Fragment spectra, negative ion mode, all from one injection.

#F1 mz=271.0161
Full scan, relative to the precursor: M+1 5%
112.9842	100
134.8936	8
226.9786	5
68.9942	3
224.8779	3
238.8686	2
Reads as inorganic or metal-containing ion. RT = 1618 s Collision energy 21.5.

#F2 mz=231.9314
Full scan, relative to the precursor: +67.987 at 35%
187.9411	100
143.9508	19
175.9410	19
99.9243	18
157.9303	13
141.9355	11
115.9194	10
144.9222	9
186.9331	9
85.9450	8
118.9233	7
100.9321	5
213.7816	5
Reads as inorganic or metal-containing ion. RT = 1611 s Collision energy 21.5.

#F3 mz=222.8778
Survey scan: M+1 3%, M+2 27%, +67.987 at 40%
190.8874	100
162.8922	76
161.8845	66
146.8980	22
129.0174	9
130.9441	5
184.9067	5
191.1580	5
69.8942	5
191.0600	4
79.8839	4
Reads as inorganic or metal-containing ion. RT = 1618 s Collision energy 21.5.

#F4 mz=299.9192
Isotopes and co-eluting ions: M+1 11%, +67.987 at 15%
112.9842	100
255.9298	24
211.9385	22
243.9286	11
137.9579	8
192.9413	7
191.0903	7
Reads as inorganic or metal-containing ion. RT = 1612 s Collision energy 21.5.

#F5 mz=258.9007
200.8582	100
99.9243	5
Reads as inorganic or metal-containing ion. This scan alone may not settle the call. RT = 1615 s Collision energy 21.5.

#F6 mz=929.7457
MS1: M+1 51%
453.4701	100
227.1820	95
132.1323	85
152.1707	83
Best ion formula, uncertain: C57H101O9-. This scan alone may not settle the call. RT = 1616 s Collision energy 21.5.

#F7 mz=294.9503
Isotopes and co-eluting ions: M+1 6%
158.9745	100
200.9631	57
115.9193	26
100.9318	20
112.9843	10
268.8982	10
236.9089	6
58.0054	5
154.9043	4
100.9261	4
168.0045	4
Reads as inorganic or metal-containing ion. RT = 1614 s Collision energy 21.5.

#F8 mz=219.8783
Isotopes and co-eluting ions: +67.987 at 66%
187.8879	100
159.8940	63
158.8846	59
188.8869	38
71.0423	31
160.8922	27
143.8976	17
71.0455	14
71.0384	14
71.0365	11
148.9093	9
Reads as inorganic or metal-containing ion. RT = 1614 s Collision energy 21.5.

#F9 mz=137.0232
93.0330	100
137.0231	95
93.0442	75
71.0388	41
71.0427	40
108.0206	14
Reads as inorganic or metal-containing ion. This scan alone may not settle the call. The spectrum may be mixed. RT = 1614 s Collision energy 21.5.

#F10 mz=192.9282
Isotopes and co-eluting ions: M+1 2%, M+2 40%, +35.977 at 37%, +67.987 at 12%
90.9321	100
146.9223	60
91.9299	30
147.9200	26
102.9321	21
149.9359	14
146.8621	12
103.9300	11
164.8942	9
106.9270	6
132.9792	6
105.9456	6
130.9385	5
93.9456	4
Reads as inorganic or metal-containing ion. RT = 1612 s Collision energy 21.5.

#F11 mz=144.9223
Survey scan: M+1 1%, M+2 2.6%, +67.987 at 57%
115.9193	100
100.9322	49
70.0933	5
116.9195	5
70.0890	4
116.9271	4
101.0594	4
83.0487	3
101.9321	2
Reads as inorganic or metal-containing ion. RT = 1613 s Collision energy 21.5.

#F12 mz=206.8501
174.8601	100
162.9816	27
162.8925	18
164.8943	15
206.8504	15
Reads as inorganic or metal-containing ion. The spectrum may be mixed. RT = 1616 s Collision energy 21.5.

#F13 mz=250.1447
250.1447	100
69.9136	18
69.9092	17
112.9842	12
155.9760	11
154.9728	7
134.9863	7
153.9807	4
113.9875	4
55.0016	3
Reads as inorganic or metal-containing ion. This scan alone may not settle the call. The spectrum may be mixed. RT = 1615 s Collision energy 21.5.

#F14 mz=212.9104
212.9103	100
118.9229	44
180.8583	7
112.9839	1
Reads as inorganic or metal-containing ion. RT = 1612 s Collision energy 21.5.

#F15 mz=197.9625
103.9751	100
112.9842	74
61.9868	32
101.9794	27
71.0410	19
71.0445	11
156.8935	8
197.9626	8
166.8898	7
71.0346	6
Reads as inorganic or metal-containing ion. RT = 1613 s Collision energy 21.5.

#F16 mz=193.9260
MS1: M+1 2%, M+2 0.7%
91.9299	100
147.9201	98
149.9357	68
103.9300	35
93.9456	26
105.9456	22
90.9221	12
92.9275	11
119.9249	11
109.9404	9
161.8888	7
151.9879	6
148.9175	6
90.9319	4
Reads as inorganic or metal-containing ion. RT = 1615 s Collision energy 21.5.

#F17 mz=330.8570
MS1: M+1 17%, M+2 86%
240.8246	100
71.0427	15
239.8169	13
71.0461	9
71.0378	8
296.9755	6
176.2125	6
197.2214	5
Reads as inorganic or metal-containing ion. RT = 1616 s Collision energy 21.5.

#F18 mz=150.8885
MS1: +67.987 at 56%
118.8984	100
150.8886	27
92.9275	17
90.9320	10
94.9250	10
Reads as inorganic or metal-containing ion. RT = 1616 s Collision energy 21.5.

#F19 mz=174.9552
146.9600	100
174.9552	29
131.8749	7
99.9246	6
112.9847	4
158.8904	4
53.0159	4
Reads as inorganic or metal-containing ion. RT = 1618 s Collision energy 21.5.

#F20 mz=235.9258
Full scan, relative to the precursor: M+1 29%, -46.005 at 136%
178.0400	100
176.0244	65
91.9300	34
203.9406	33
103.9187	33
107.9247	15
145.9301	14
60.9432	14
Reads as inorganic or metal-containing ion. This scan alone may not settle the call. RT = 1612 s Collision energy 21.5.

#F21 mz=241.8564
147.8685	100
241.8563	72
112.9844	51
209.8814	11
Reads as inorganic or metal-containing ion. This scan alone may not settle the call. RT = 1610 s Collision energy 21.5.

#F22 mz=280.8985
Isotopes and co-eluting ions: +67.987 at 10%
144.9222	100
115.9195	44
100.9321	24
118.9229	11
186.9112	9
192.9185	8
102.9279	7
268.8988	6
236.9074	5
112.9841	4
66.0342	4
Reads as inorganic or metal-containing ion. RT = 1619 s Collision energy 21.5.

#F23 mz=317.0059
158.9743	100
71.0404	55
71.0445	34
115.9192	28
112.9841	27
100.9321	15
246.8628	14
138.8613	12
Reads as inorganic or metal-containing ion. This scan alone may not settle the call. RT = 1617 s Collision energy 21.5.

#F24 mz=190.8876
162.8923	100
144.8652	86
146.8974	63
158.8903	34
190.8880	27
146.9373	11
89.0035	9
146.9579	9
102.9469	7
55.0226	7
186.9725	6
Reads as inorganic or metal-containing ion. The spectrum may be mixed. RT = 1618 s Collision energy 21.5.

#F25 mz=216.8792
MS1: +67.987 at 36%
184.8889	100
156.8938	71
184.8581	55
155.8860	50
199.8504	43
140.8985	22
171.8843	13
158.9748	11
Reads as inorganic or metal-containing ion. RT = 1612 s Collision energy 21.5.

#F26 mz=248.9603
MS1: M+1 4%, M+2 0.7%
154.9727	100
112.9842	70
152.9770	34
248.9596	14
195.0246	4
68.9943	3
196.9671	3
Reads as inorganic or metal-containing ion. RT = 1619 s Collision energy 21.5.

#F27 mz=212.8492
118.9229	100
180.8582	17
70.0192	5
Reads as inorganic or metal-containing ion. The spectrum may be mixed. RT = 1612 s Collision energy 21.5.

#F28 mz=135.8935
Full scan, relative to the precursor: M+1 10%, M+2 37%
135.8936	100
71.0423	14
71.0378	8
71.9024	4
Reads as inorganic or metal-containing ion. This scan alone may not settle the call. RT = 1612 s Collision energy 21.5.

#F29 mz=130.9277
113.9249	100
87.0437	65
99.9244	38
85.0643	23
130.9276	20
Reads as inorganic or metal-containing ion. The spectrum may be mixed. RT = 1611 s Collision energy 21.5.

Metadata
Organism or sample type: Solanum lycopersicum
Acquired on: Thermo Q Exactive Plus Orbitrap
Run details: method: C30 reversed phase, negative mode; material: roots; treatment: control (no waterlogging); strain: Moneymaker; extract: isopropanol/chloroform/methanol lipid extraction; chromatography: Reversed phase; Thermo Accucore C30 (150 x 2.1mm,2.6um)
Study: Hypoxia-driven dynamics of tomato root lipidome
